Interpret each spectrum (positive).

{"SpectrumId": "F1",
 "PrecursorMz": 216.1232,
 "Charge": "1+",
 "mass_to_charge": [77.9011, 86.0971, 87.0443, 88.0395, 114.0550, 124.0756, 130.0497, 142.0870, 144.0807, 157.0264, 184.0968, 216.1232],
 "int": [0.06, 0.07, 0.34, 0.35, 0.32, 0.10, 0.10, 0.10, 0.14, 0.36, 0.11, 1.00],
 "ann": ["", "C5H12N+", "C4H7O2+", "C3H6NO2+", "C5H8NO2+", "C7H10NO+ (loss of C3H8O3)", "C5H8NO3+ (loss of C5H10O)", "C7H12NO2+ (loss of C3H6O2)", "C10H10N+ (loss of H8O4)", "", "C9H14NO3+ (loss of CH4O)", "C10H18NO4+ precursor"]}
Assignment: Ion formula C10H18NO4+; adduct and structure open. Class: Carboxylic acids and derivatives. Observed at 96 s.

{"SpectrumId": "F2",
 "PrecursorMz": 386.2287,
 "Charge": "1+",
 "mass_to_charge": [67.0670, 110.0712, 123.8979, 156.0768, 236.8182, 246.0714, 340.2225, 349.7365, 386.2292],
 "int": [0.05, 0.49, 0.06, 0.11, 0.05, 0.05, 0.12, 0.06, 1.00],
 "ann": ["", "C5H8N3+", "", "C6H10N3O2+", "", "C8H12N3O6+", "C17H30N3O4+ (loss of CH2O2)", "", "C18H32N3O6+ precursor"]}
Assignment: Tentative composition C18H32N3O6+. Class: Carboxylic acids and derivatives. Observed at 98 s.

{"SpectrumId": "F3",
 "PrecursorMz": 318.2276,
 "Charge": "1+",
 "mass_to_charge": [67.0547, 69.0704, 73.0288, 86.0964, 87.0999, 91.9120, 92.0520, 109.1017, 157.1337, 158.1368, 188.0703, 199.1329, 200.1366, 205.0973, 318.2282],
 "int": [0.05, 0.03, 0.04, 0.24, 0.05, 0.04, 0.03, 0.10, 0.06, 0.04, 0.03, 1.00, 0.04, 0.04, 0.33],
 "ann": ["C5H7+", "", "C3H5O2+", "C5H12N+", "", "", "", "C8H13+", "", "", "", "C11H19O3+", "", "", "C16H32NO5+ precursor"]}
Assignment: Tentative composition C16H32NO5+. This spectrum alone may not be enough to confirm it. Observed at 165 s.

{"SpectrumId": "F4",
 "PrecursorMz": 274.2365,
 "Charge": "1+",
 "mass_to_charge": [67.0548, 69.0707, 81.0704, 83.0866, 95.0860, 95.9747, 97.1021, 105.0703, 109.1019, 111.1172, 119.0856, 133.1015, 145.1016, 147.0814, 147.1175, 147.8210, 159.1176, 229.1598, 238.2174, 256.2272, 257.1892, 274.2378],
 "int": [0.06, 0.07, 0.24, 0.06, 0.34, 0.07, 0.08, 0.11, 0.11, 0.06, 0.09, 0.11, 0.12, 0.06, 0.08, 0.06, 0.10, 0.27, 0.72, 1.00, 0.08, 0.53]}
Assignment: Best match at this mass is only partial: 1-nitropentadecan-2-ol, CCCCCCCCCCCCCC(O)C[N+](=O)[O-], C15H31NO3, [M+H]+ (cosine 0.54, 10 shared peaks). Tentative formulas, best first: C15H32NO3+, score 0.89. The first would be C15H31NO3 as [M+H]+. If C15H32NO3+: assigned ions: 256.2272 C15H30NO2+, 238.2174 C15H28NO+, 147.1175 C11H15+, 145.1016 C11H13+, 133.1015 C10H13+, 119.0856 C9H11+, 111.1172 C8H15+, 109.1019 C8H13+, 105.0703 C8H9+, 97.1021 C7H13+, 95.0860 C7H11+, 83.0866 C6H11+, 81.0704 C6H9+, 69.0707 C5H9+, 67.0548 C5H7+. Losses from the precursor: H2O to 256.2272. Observed at 231 s.

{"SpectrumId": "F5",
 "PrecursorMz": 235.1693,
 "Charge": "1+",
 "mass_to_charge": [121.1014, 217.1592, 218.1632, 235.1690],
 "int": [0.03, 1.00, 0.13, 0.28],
 "ann": ["", "C15H21O+ (loss of H2O)", "", "C15H23O2+ precursor"]}
Assignment: Likely formula C15H22O2 ([M+H]+, ion C15H23O2+). Observed at 279 s.

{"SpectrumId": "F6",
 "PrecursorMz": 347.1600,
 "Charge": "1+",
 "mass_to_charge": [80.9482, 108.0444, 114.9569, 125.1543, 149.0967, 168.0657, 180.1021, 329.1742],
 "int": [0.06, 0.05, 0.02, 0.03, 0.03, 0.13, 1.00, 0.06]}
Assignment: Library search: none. Tentative formulas, best first: C18H23N2O5+, score 0.70. The first would be C18H22N2O5 as [M+H]+. If C18H23N2O5+: assigned ions: 180.1021 C10H14NO2+, 168.0657 C8H10NO3+, 108.0444 C6H6NO+. Observed at 303 s.

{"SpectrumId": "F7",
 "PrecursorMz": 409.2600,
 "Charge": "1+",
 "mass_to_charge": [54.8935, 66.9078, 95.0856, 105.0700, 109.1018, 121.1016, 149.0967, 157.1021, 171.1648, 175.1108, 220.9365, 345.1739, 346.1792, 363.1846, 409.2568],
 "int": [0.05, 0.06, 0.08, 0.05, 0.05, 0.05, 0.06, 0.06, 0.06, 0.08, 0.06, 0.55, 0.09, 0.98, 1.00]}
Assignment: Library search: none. Formula: undetermined. Fragments with one fitting formula: 149.0967 C10H13O+, 121.1016 C9H13+, 105.0700 C8H9+, 95.0856 C7H11+. Observed at 316 s.

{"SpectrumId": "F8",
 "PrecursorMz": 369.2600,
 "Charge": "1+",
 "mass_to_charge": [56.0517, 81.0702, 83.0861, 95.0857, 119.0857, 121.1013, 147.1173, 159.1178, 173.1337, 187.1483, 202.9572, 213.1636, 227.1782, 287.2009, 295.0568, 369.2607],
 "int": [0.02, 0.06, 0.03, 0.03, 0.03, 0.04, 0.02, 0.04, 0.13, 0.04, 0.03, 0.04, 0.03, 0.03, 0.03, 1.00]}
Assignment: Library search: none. Formula: undetermined. Fragments with one fitting formula: 147.1173 C11H15+, 121.1013 C9H13+, 119.0857 C9H11+, 95.0857 C7H11+, 83.0861 C6H11+, 81.0702 C6H9+. Observed at 318 s.

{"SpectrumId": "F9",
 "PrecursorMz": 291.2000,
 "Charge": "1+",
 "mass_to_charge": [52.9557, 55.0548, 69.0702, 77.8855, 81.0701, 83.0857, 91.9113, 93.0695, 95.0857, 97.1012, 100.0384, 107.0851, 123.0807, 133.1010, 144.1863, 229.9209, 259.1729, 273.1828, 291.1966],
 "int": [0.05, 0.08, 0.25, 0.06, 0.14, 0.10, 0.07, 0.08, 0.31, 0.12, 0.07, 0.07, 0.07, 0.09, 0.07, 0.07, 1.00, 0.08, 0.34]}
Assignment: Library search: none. Formula: undetermined. Fragments with one fitting formula: 97.1012 C7H13+, 83.0857 C6H11+, 81.0701 C6H9+, 69.0702 C5H9+, 55.0548 C4H7+. Observed at 335 s.

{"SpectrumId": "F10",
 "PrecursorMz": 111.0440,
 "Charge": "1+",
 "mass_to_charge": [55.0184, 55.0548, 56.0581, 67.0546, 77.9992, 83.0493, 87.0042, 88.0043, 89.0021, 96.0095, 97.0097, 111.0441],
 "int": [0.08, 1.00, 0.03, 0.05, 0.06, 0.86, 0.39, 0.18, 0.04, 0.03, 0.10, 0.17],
 "ann": ["C3H3O+ (loss of C3H4O)", "C4H7+ (loss of C2O2)", "", "C5H7+ (loss of CO2)", "", "C5H7O+ (loss of CO)", "", "", "", "", "", "C6H7O2+ precursor"]}
Assignment: Likely formula C6H6O2 ([M+H]+, ion C6H7O2+). Observed at 359 s.

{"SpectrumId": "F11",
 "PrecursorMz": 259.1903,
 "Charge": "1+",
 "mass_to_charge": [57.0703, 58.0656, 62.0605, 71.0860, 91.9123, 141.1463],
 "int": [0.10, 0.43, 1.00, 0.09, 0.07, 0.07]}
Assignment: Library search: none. Formula: undetermined. Fragments with one fitting formula: 71.0860 C5H11+, 58.0656 C3H8N+, 57.0703 C4H9+. Observed at 360 s.

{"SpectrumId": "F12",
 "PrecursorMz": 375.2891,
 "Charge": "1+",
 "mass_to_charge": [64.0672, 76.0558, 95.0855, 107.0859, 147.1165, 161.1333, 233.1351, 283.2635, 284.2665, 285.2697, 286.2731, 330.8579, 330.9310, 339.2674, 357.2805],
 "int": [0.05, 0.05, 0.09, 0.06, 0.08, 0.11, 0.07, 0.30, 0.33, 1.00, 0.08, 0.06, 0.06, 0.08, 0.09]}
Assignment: Likely formula C24H38O3 ([M+H]+, ion C24H39O3+). Some main peaks are unassigned, so the spectrum may be mixed. Observed at 412 s.

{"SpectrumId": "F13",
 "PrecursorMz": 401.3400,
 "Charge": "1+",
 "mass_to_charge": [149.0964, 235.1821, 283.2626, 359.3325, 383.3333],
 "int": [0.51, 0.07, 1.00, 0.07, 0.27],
 "ann": ["C10H13O+", "", "C18H35O2+", "C25H43O+ (loss of C2H2O)", ""]}
Assignment: Tentative composition C27H45O2+. Observed at 418 s.
Structure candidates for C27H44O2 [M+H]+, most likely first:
- 0.26 alfacalcidol, C=C1C(=CC=C2CCCC3(C)C2CCC3C(C)CCCC(C)C)CC(O)CC1O
- 0.74 none of these

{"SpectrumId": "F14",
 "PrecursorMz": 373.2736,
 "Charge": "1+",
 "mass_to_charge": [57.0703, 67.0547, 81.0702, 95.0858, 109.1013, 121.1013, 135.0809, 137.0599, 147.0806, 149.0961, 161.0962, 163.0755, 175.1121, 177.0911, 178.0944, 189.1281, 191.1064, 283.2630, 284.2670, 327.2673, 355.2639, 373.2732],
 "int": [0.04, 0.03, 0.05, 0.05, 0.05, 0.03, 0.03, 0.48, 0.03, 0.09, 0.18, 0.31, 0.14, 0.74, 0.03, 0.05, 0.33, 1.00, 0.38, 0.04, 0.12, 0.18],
 "ann": ["C4H9+", "", "C6H9+", "C7H11+", "C8H13+", "", "", "C8H9O2+", "", "C10H13O+", "C11H13O+", "C10H11O2+", "C12H15O+", "C11H13O2+", "", "C13H17O+", "C12H15O2+", "", "", "", "C24H35O2+ (loss of H2O)", "C24H37O3+ precursor"]}
Assignment: Ion formula C24H37O3+; adduct and structure open. Observed at 425 s.

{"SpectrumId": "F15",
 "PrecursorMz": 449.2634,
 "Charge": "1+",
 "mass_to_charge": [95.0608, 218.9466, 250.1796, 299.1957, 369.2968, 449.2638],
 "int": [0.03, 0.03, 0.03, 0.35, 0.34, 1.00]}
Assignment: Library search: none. Formula: undetermined. Losses from the precursor: HPO3 to 369.2968. Fragments with one fitting formula: 95.0608 C5H7N2+. Observed at 444 s.

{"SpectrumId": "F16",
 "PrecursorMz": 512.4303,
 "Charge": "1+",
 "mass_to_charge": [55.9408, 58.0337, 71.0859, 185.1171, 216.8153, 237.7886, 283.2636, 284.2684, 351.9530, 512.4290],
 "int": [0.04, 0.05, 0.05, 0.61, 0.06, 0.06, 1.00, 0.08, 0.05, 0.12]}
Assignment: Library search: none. Tentative formulas, best first: C30H58NO5+, score 0.76. If C30H58NO5+: fragment formulas: 283.2636 C18H35O2+, 185.1171 C10H17O3+, 71.0859 C5H11+. Observed at 457 s.

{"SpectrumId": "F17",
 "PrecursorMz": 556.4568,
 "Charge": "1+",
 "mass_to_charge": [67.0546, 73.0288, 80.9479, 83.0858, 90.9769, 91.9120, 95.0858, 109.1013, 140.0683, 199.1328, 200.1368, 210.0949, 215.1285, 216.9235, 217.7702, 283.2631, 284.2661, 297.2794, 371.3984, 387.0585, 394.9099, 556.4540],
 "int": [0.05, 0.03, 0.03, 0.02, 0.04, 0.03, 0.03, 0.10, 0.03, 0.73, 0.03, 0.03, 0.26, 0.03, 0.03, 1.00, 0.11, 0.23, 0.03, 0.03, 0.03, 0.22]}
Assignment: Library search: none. Tentative formulas, best first: C32H62NO6+, score 0.82. The first would be C32H58O6 as [M+NH4]+. If C32H62NO6+: main product ions: 297.2794 C19H37O2+, 283.2631 C18H35O2+, 215.1285 C11H19O4+, 199.1328 C11H19O3+, 109.1013 C8H13+, 67.0546 C5H7+. Observed at 459 s.

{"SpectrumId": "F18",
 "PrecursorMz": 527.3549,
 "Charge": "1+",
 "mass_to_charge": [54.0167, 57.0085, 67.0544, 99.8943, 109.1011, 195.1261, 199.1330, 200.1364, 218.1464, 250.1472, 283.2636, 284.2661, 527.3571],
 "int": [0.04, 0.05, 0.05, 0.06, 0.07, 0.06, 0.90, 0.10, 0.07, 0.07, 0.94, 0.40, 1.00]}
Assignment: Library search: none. Formula: undetermined. Fragments with one fitting formula: 109.1011 C8H13+, 67.0544 C5H7+. Observed at 467 s.

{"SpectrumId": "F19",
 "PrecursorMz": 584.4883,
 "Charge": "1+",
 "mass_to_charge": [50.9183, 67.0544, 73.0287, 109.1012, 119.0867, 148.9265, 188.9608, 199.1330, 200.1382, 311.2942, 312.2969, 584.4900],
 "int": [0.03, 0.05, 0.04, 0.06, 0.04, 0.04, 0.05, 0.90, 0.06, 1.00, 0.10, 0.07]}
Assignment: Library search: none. Tentative formulas, best first: C34H66NO6+, score 0.83. If C34H66NO6+: assigned ions: 311.2942 C20H39O2+, 199.1330 C11H19O3+, 109.1012 C8H13+, 67.0544 C5H7+. Observed at 506 s.

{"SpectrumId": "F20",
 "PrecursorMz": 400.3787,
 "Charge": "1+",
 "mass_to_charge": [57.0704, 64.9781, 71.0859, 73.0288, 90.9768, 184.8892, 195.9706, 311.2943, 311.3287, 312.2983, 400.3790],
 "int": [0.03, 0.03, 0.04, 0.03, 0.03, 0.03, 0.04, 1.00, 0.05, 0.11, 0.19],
 "ann": ["", "", "", "", "", "", "", "C20H39O2+ (loss of C4H11NO)", "", "", "C24H50NO3+ precursor"]}
Assignment: [M]+ of C24H50NO3; a weak lead is 2-hydroxyethyl-dimethyl-(2-octadecanoyloxyethyl)azanium, CCCCCCCCCCCCCCCCCC(=O)OCC[N+](C)(C)CCO or something close to it. Observed at 517 s.
Structure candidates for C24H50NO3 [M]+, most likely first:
- 0.24 2-hydroxyethyl-dimethyl-(2-octadecanoyloxyethyl)azanium, CCCCCCCCCCCCCCCCCC(=O)OCC[N+](C)(C)CCO
- 0.76 none of these

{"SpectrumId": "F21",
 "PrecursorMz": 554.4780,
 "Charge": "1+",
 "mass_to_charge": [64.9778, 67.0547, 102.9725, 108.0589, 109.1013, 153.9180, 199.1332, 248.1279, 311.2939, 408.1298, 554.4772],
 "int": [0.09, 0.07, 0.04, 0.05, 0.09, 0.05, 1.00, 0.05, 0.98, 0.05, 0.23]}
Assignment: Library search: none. Tentative formulas, best first: C33H64NO5+, score 0.90. If C33H64NO5+: fragment formulas: 311.2939 C20H39O2+, 199.1332 C11H19O3+, 109.1013 C8H13+, 67.0547 C5H7+. Observed at 533 s.

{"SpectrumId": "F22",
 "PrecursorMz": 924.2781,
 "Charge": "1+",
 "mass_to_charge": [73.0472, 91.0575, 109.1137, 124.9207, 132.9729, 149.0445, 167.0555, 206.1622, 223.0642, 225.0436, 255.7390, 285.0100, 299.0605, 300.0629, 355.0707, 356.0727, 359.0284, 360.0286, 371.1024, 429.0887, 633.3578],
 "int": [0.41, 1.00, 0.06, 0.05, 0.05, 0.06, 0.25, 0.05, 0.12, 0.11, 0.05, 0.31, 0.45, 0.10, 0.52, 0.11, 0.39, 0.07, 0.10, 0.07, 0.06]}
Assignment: Likely siloxane background ion. Observed at 615 s.

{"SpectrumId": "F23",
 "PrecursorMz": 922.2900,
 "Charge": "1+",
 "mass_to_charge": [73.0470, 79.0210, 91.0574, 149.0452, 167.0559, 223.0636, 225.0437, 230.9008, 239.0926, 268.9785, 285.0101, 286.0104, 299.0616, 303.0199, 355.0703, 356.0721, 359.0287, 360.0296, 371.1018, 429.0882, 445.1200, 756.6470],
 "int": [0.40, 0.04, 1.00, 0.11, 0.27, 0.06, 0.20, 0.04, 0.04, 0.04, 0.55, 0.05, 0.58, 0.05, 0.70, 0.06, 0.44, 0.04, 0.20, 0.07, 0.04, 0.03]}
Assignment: Likely siloxane background ion. Observed at 618 s.

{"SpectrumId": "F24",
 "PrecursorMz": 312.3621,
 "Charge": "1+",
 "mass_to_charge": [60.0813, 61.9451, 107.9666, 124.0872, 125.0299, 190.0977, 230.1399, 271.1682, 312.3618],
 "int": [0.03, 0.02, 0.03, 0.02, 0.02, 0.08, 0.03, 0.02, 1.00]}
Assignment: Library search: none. Formula: undetermined. Fragments with one fitting formula: 60.0813 C3H10N+. Observed at 706 s.

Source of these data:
Organism or sample type: Rattus norvegicus
MS platform: Q Exactive
Preparation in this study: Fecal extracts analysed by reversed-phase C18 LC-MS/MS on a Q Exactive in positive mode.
Setting: normal light-dark cycle
Material: feces
Treatment: prebiotic diet
Dataset: ONR Primary - Rat - fecal
